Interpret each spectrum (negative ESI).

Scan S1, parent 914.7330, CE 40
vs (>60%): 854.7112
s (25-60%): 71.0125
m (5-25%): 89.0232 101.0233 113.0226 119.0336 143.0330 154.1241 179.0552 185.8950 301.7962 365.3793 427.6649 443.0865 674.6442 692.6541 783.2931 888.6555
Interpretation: The ion is C52H100NO11-. Eluted at 511 s.

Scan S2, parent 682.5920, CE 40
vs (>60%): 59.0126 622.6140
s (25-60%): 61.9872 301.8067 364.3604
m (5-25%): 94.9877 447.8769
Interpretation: Likely inorganic or metal-containing ion. A better scan would help confirm this. Estimated probability 0.78. Eluted at 497 s.

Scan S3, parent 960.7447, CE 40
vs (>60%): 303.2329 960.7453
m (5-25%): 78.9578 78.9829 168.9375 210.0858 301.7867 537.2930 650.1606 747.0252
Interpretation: C57H103NO8P-; most likely C57H104NO8P as [M-H]-. No structure assigned. Likely class: Glycerophospholipids. Estimated probability 0.82. Eluted at 494 s.
Candidates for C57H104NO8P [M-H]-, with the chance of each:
CCC=CCC=CCC=CCC=CCCCCCCC(=O)OC(COC=CCCCCCCCCCCCCCC)COP(=O)(O)OCCNC(=O)CCCCCCCCCCCCCCC 0.09
CCCCCC=CCC=CCC=CCC=CCCCC(=O)OC(COC=CCCCCCCCCCCCC)COP(=O)(O)OCCNC(=O)CCCCCCCCCCCCCCCCC 0.08
CCCCCC=CCC=CCC=CCC=CCCCC(=O)OC(COC=CCCCCCCCCCCCCCCCCCCCC)COP(=O)(O)OCCNC(=O)CCCCCCCCC 0.07
CCCCCC=CCC=CCC=CCC=CCCCC(=O)OC(COC=CCCCCCCCCCCCCCCCC)COP(=O)(O)OCCNC(=O)CCCCCCCCCCCCC 0.06
CCC=CCC=CCC=CCC=CCCCCCCC(=O)OC(COC=CCCCCCCCCCCCCCCCCCCCCCC)COP(=O)(O)OCCNC(=O)CCCCCCC 0.06
not listed 0.64

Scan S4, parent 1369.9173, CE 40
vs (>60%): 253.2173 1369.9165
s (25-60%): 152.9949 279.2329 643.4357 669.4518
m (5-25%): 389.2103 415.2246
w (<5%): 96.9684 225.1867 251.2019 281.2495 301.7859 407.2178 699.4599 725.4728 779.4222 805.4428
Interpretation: C75H135O17P2-; most likely C75H136O17P2 as [M-H]-. No structure assigned. Likely class: Glycerophospholipids. Estimated probability 0.72. Eluted at 505 s.

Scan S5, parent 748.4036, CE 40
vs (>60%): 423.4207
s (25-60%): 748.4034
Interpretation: Candidate ion formulas, none certain: C38H58N3O12-, score 0.33. Eluted at 491 s.

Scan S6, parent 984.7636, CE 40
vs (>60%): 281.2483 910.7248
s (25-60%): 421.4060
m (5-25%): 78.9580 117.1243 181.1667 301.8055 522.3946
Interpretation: Tentatively the lipid PC 46:2 (C54H104NO8P, [M+CH3COO]-). Estimated probability 0.97. Eluted at 540 s.

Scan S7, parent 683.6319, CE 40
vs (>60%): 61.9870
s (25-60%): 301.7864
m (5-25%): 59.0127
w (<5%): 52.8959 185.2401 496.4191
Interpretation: Likely inorganic or metal-containing ion. Estimated probability 0.65. Eluted at 535 s.

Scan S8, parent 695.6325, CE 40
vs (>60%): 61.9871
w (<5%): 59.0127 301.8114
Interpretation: Likely inorganic or metal-containing ion. Estimated probability 0.65. Eluted at 514 s.

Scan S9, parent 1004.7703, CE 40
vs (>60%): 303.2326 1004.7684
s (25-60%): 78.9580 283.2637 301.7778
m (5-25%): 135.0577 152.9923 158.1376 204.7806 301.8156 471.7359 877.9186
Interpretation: Best ion formula, uncertain: C59H107NO9P-. Estimated probability 0.59. Eluted at 508 s.
Candidates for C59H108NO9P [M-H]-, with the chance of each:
CCC=CCC=CCC=CCC=CCCCCCCC(=O)OC(COC(=O)CCCCCCCCCCCCCCCCC)COP(=O)(O)OCCNC(=O)CCCCCCCCCCCCCCC 0.12
CCC=CCC=CCC=CCC=CCCCCCCC(=O)OCC(COP(=O)(O)OCCNC(=O)CCCCCCCCCCCCCCC)OC(=O)CCCCCCCCCCCCCCCCC 0.06
CCC=CCC=CCC=CCC=CCCCCCCC(=O)OCC(COP(=O)(O)OCCNC(=O)CCCCCCCCC)OC(=O)CCCCCCCCCCCCCCCCCCCCCCC 0.04
CCC=CCC=CCC=CCC=CCCCCCCC(=O)OCC(COP(=O)(O)OCCNC(=O)CCCCCCC)OC(=O)CCCCCCCCCCCCCCCCCCCCCCCCC 0.03
not listed 0.75

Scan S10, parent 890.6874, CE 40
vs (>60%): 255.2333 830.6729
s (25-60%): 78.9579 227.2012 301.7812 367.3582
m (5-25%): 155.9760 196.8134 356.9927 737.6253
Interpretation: C49H97NO10P-; most likely C48H96NO8P as [M+HCOO]-. No structure assigned. Eluted at 506 s.

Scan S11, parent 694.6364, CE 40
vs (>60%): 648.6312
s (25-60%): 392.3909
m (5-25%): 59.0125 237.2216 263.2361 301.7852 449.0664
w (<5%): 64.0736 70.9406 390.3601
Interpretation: The ion is C43H84NO5-. Eluted at 522 s.

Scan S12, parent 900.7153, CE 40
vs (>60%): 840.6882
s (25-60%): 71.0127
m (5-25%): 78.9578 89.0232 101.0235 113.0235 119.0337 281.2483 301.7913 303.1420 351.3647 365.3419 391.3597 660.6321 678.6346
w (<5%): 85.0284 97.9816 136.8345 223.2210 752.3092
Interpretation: The ion is C51H98NO11-. Eluted at 493 s.

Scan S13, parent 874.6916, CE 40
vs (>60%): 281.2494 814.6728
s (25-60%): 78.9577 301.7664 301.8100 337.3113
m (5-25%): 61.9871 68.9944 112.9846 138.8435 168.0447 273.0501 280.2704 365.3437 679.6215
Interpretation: The ion is C49H97NO9P-. Eluted at 495 s.

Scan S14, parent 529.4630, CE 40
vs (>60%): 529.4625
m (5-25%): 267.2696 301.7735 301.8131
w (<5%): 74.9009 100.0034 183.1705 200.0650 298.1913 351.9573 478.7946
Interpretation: Best ion formula, uncertain: C35H61O3-. A better scan would help confirm this. Eluted at 525 s.

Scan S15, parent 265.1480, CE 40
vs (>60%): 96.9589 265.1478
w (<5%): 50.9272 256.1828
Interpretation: Best ion formula, uncertain: C12H25O4S-. Eluted at 511 s.

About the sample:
Species: Homo sapiens; Rickettsia parkeri
Acquired on: Thermo Q Exactive HF hybrid Orbitrap
Strain: A549
Time: 4 days
Treatment: Rickettsia parkeri infection
Material: A549 cells
Project: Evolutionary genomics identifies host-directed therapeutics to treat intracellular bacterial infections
